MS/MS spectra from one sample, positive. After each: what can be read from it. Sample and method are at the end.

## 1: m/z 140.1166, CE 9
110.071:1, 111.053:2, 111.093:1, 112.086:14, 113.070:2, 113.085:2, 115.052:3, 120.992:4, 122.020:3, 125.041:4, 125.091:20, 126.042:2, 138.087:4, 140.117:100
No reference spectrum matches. No formula scored well. Precursor loses C2H4 to 112.086. Low-mass fragments fit 112.086 C5H10N3+. Elutes at 1310 s.

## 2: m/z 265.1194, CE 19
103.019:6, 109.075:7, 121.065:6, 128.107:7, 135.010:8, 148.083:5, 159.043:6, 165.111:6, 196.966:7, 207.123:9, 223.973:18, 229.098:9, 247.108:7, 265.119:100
Ion formula probably C10H21N2O4S+. Another ion of the same compound would help confirm this. Elutes at 1132 s.

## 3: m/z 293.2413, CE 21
102.089:7 "C5H12NO+ (loss of C9H21NO3)", 112.109:2, 142.122:20 "C8H16NO+ (loss of C6H17NO3)", 160.132:100 "C8H18NO2+ (loss of C6H15NO2)", 161.135:4, 235.058:3, 293.240:2 "C14H33N2O4+ precursor"
[M+H]+ of C14H32N2O4; best candidate, uncertain: Edetol, CC(O)CN(CCN(CC(C)O)CC(C)O)CC(C)O. This spectrum alone may not be enough to confirm it. Elutes at 1337 s.
Ranked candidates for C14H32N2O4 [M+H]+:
0.63 Edetol, CC(O)CN(CCN(CC(C)O)CC(C)O)CC(C)O
0.37 not listed

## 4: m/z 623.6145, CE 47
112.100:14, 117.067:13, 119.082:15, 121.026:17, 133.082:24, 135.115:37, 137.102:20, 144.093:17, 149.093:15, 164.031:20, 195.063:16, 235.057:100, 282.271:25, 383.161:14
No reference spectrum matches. No formula scored well. Low-mass fragments fit 135.115 C10H15+. Elutes at 1326 s.

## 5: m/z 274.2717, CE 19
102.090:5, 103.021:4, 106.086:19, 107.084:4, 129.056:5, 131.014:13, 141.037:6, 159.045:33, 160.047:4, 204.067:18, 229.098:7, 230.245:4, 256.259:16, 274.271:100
Likely formula C16H35NO2 ([M+H]+, ion C16H36NO2+). Elutes at 1200 s.

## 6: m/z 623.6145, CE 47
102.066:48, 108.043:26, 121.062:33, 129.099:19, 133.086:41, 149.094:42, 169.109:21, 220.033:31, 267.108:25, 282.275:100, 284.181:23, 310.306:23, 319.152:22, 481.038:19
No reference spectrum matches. No formula scored well. Elutes at 1165 s.

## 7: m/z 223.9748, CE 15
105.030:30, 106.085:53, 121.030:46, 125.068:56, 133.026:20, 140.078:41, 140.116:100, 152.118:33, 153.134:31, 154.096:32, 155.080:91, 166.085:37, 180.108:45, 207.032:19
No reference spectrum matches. No formula scored well. Elutes at 1257 s.

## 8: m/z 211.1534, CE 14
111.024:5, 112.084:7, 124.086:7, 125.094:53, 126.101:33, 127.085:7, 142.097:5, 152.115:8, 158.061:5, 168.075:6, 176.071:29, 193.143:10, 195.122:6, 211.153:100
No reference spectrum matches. No formula scored well. Precursor loses H2O to 193.143. Low-mass fragments fit 126.101 C6H12N3+. Elutes at 1293 s.

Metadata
Sample origin: Homo sapiens
Instrument: Agilent 6550 QTOF
Material: follicular fluid
Method: HILIC positive mode
Run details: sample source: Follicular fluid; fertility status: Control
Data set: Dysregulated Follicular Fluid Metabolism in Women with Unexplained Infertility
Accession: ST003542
